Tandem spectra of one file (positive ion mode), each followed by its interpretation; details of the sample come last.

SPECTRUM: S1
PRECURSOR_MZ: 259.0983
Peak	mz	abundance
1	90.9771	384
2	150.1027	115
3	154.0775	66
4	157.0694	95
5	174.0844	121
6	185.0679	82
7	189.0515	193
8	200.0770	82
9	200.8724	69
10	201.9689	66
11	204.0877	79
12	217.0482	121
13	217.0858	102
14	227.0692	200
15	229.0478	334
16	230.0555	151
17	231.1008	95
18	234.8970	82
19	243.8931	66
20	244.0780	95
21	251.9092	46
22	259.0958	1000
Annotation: The ion is C15H15O4+. This scan alone may not settle the call. RT 13.1 min.

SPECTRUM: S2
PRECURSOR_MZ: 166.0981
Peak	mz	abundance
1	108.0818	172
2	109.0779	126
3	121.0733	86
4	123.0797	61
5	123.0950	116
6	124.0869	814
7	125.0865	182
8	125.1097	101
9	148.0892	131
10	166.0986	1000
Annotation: Ion C8H12N3O+, likely [M+H]+ of C8H11N3O; structure open. This scan alone may not settle the call. RT 13.2 min.
Ranked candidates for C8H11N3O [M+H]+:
- N-(2,5-dimethylpyrimidin-4-yl)acetamide, CC(=O)Nc1nc(C)ncc1C (in silico) 0.07
- CC(=O)Nc1cnc(C)nc1C (in silico) 0.03
- CC(=O)Nc1nc(C)cnc1C (in silico) 0.03
- other 0.87
Peak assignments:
- m/z 108.0818 C7H10N+
- m/z 124.0869 C6H10N3+
- m/z 166.0986 C8H12N3O+ (precursor)

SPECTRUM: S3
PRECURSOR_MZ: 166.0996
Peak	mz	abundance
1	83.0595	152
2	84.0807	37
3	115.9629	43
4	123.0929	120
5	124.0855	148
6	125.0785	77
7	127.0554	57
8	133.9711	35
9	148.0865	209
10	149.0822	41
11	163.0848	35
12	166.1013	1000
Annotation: Neutral losses: HNCO to 123.0929. By mass alone: 123.0929 C7H11N2+. No formula scored well. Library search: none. RT 13.2 min.

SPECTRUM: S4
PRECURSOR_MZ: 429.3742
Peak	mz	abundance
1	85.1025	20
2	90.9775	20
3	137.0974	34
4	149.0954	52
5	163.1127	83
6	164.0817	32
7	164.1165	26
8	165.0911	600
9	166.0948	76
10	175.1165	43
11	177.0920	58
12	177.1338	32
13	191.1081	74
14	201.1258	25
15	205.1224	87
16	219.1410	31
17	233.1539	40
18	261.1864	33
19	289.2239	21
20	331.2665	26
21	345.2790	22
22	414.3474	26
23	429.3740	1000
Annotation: Tentative composition C29H49O2+. RT 13.4 min.
Ranked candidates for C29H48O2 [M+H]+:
- C=C(C)CCCC(C)CCCC(C)CCCC1(C)CCc2c(C)c(O)c(C)c(C)c2O1 0.30
- Cc1c(C)c2c(c(C)c1O)CCC(C)(CCCC(C)CCCC(C)CCC1CC1C)O2 0.04
- other 0.66
Peak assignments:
- m/z 149.0954 C10H13O+
- m/z 163.1127 C11H15O+
- m/z 165.0911 C10H13O2+
- m/z 177.0920 C11H13O2+
- m/z 191.1081 C12H15O2+
- m/z 201.1258 C14H17O+
- m/z 205.1224 C13H17O2+
- m/z 233.1539 C15H21O2+
- m/z 261.1864 C17H25O2+
- m/z 429.3740 C29H49O2+ (precursor)

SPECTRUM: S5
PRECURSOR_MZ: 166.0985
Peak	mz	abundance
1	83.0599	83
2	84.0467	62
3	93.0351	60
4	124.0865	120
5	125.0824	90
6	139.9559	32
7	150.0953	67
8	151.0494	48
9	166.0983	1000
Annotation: Tentative composition C8H12N3O+. This scan alone may not settle the call. RT 13.4 min.
Peak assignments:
- m/z 83.0599 C4H7N2+
- m/z 124.0865 C6H10N3+
- m/z 166.0983 C8H12N3O+ (precursor)

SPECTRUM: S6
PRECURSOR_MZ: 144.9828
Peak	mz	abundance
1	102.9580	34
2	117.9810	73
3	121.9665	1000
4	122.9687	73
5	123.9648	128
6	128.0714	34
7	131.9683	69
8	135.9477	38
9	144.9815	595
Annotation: Likely inorganic or metal-containing ion. This scan alone may not settle the call. RT 13.4 min.

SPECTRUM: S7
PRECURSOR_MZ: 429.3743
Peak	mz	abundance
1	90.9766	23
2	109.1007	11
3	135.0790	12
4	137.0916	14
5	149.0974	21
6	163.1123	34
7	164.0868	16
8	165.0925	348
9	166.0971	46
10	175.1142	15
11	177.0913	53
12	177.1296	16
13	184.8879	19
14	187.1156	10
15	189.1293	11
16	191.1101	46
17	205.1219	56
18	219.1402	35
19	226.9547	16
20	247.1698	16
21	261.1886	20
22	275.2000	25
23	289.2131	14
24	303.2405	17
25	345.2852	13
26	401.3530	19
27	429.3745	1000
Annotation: Tentative composition C29H49O2+. This scan alone may not settle the call. RT 13.4 min.

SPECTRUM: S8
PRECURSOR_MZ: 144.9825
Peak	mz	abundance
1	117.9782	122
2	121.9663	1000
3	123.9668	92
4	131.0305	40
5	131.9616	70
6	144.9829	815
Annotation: Likely inorganic or metal-containing ion. RT 13.4 min.

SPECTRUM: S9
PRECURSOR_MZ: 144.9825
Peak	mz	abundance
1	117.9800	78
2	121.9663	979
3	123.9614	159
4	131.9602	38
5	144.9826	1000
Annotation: Likely inorganic or metal-containing ion. RT 13.4 min.

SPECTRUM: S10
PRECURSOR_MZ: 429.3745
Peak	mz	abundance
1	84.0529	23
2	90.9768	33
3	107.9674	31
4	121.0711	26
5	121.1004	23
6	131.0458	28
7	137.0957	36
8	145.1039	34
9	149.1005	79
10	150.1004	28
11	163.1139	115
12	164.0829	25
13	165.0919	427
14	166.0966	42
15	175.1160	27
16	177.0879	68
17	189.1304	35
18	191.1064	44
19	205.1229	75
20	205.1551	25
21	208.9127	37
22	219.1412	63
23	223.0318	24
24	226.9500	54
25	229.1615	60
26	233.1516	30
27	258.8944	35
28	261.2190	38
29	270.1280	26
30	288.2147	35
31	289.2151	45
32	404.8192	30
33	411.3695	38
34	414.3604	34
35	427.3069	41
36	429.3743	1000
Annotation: Tentative composition C29H49O2+. RT 13.4 min.
Peak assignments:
- m/z 121.1004 C9H13+
- m/z 137.0957 C9H13O+
- m/z 165.0919 C10H13O2+
- m/z 191.1064 C12H15O2+
- m/z 205.1229 C13H17O2+
- m/z 233.1516 C15H21O2+
- m/z 261.2190 C18H29O+
- m/z 289.2151 C19H29O2+
- m/z 429.3743 C29H49O2+ (precursor)

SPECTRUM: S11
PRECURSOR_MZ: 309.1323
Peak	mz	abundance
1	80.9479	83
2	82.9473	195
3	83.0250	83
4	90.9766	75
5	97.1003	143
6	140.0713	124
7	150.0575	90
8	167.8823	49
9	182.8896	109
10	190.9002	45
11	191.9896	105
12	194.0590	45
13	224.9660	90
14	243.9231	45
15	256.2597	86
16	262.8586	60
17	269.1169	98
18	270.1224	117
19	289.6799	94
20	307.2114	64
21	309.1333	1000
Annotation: By mass alone: 140.0713 C7H10NO2+, 97.1003 C7H13+, 83.0250 C3H3N2O+. No formula scored well. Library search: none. RT 13.4 min.

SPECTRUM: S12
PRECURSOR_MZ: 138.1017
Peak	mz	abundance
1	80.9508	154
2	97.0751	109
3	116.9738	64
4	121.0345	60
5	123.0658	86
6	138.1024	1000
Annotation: The ion is C7H12N3+. This scan alone may not settle the call. RT 13.6 min.

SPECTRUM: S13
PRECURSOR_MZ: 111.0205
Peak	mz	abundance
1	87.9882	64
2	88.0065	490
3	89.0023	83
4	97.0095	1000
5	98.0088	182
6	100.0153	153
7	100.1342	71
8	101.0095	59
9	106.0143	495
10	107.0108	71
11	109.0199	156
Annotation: Tentative composition C2H8O3P+. This scan alone may not settle the call. Much of the strong signal is not assigned to this ion. RT 13.6 min.

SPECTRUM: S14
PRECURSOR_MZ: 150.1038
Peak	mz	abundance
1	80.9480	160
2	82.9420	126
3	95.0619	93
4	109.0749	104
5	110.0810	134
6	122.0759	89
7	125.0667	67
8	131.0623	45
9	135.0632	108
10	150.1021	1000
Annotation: The ion is C8H12N3+. This scan alone may not settle the call. RT 13.7 min.

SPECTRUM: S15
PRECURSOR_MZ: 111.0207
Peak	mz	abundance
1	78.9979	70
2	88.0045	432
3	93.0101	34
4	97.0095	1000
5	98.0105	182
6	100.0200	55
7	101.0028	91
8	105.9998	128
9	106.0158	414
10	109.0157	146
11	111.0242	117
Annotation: Tentative composition C2H8O3P+. This scan alone may not settle the call. Much of the strong signal is not assigned to this ion. RT 13.7 min.

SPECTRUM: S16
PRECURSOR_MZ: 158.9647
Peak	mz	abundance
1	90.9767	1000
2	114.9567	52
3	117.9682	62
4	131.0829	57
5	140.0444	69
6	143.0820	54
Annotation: Reads as salt cluster ion (C2H2O4Na3+). This scan alone may not settle the call. RT 13.7 min.

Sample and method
Source: Citrus sinensis
Instrument: maXis 4G
Preparation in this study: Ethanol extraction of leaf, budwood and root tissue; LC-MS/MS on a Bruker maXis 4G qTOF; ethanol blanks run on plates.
Genotype: rootstock Swingle
Material: Leaf
Extract: ethanol
Setting: orchard grove
Disease rating: 1
Strain: Hamlin scion
Data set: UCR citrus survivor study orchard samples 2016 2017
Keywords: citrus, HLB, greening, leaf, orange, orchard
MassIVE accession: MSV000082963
